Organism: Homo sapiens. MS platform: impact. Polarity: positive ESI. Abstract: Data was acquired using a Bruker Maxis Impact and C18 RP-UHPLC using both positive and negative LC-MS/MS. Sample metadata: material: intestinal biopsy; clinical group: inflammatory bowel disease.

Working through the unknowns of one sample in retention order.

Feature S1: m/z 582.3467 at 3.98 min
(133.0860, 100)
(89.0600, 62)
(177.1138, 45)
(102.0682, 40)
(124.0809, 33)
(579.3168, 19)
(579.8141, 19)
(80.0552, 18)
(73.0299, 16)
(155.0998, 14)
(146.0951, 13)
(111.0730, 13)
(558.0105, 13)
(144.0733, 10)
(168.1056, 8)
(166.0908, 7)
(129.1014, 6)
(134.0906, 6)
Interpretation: Small ions: 89.0600 C4H9O2+. No confident formula. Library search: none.

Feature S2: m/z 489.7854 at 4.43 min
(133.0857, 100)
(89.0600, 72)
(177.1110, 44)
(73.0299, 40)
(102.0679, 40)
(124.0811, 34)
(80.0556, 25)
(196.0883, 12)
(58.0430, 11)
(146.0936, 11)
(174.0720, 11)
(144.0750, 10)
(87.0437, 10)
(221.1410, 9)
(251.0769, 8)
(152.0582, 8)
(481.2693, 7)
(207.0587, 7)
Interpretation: Small ions: 89.0600 C4H9O2+, 87.0437 C4H7O2+. No confident formula. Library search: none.

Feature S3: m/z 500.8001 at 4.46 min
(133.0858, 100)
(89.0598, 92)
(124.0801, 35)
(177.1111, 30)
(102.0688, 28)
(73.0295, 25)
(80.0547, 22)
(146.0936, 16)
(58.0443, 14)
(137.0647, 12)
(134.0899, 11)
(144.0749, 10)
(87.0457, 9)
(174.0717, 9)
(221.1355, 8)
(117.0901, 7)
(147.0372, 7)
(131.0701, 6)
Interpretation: Small ions: 89.0598 C4H9O2+. No confident formula. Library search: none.

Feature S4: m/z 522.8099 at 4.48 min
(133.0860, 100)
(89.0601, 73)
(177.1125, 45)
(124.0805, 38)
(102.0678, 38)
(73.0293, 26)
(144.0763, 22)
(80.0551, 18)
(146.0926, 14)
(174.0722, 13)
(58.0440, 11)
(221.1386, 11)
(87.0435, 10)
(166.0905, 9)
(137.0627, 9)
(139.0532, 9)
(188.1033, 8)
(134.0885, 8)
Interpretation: Small ions: 89.0601 C4H9O2+, 87.0435 C4H7O2+. No confident formula. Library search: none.

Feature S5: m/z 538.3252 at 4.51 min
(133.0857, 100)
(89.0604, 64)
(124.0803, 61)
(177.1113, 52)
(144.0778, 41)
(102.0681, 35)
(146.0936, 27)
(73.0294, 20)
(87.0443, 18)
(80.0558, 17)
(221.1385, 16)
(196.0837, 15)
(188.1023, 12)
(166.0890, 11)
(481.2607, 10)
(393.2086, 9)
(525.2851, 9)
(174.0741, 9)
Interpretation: Small ions: 87.0443 C4H7O2+. No confident formula. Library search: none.

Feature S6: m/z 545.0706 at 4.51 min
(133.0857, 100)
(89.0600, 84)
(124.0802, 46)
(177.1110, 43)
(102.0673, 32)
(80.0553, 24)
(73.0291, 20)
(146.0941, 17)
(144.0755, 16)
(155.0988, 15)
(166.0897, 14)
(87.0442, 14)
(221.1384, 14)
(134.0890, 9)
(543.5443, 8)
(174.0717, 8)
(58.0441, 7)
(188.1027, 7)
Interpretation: Small ions: 89.0600 C4H9O2+, 87.0442 C4H7O2+. No confident formula. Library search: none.

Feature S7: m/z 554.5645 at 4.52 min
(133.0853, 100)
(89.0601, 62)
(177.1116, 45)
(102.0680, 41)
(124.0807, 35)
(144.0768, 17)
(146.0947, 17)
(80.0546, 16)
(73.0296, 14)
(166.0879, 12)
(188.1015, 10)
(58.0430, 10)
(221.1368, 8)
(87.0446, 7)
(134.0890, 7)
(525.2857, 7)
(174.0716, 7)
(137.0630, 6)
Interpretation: Small ions: 89.0601 C4H9O2+, 87.0446 C4H7O2+. No confident formula. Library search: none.

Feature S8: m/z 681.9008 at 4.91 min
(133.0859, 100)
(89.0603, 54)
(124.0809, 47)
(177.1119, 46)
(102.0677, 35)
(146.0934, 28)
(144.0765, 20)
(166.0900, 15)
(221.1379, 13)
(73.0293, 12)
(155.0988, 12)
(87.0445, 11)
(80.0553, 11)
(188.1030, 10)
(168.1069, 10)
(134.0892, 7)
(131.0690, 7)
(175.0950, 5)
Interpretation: Small ions: 89.0603 C4H9O2+, 87.0445 C4H7O2+. No confident formula. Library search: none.

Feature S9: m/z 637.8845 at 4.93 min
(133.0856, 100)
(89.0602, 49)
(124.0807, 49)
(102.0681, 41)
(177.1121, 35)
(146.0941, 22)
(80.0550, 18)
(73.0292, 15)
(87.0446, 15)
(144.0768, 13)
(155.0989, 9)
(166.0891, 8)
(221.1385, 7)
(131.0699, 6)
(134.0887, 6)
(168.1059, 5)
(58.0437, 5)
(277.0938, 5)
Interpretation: Small ions: 89.0602 C4H9O2+, 87.0446 C4H7O2+. No confident formula. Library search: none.

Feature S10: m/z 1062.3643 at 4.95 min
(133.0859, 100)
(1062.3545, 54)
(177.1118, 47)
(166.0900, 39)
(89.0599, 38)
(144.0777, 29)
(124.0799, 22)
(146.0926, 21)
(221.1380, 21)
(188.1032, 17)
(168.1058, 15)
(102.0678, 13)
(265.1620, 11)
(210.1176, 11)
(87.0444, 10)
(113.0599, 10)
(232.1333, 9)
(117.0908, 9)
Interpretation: Small ions: 117.0908 C6H13O2+, 113.0599 C6H9O2+, 89.0599 C4H9O2+, 87.0444 C4H7O2+. No confident formula. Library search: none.

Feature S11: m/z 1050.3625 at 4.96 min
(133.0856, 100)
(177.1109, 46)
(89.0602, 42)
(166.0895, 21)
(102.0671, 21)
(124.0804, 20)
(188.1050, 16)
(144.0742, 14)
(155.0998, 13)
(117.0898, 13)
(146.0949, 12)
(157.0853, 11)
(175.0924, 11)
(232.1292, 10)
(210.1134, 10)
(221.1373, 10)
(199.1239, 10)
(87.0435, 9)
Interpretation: Small ions: 89.0602 C4H9O2+, 87.0435 C4H7O2+. No confident formula. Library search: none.

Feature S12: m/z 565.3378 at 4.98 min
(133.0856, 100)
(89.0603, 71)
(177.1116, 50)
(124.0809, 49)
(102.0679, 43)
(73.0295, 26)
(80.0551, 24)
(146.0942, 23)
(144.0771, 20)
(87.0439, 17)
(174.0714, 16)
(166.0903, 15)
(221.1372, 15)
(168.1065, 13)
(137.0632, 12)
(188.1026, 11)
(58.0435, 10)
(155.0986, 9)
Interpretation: Small ions: 89.0603 C4H9O2+, 87.0439 C4H7O2+. No confident formula. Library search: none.

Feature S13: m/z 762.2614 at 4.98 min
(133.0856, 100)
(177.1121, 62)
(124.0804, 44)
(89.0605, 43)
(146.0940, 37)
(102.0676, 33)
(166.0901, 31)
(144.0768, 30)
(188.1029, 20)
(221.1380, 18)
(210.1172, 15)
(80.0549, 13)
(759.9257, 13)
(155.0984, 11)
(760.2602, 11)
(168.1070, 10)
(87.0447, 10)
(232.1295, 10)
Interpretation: Small ions: 87.0447 C4H7O2+. No confident formula. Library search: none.

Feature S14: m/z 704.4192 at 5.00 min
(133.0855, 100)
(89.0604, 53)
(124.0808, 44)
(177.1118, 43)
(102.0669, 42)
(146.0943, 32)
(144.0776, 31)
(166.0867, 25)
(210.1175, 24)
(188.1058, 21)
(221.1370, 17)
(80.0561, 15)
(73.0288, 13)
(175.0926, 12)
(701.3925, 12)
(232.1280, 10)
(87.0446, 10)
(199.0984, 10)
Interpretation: Small ions: 87.0446 C4H7O2+, 73.0288 C3H5O2+. No confident formula. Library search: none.

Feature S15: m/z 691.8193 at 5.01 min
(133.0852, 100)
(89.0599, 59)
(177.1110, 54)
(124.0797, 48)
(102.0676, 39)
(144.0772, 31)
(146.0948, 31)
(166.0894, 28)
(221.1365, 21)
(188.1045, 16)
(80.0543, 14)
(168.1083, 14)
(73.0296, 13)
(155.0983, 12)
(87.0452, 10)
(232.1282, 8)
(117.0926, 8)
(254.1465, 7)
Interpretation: Small ions: 89.0599 C4H9O2+. No confident formula. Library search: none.

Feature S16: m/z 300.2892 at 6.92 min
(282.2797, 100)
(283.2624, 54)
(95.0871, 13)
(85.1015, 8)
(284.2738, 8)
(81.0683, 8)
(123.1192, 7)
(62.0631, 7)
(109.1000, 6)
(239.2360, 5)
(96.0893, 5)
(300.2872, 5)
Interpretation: Likely Palmitoylethanolamide, CCCCCCCCCCCCCCCC(=O)NCCO or a close isomer (C18H37NO2, [M+H]+). Class: Organonitrogen compounds. Confidence 0.74.
Annotated peaks: 85.1015 C6H13+ | 282.2797 C18H36NO+ (loss of H2O) | 283.2624 C18H35O2+ (loss of NH3) | 300.2872 C18H38NO2+ (precursor)
Structure candidates for C18H37NO2 [M+H]+, most likely first: Palmitoylethanolamide, CCCCCCCCCCCCCCCC(=O)NCCO: 74% | 2-aminoethyl hexadecanoate, CCCCCCCCCCCCCCCC(=O)OCCN: 4% | none of these: 22%

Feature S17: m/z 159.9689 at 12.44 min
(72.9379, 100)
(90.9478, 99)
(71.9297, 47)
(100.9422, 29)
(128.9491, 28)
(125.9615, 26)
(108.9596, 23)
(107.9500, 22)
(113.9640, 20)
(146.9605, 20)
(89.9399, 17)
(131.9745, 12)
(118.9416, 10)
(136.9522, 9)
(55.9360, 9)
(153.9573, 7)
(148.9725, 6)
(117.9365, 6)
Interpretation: Reads as inorganic or metal-containing ion. Confidence 0.80.
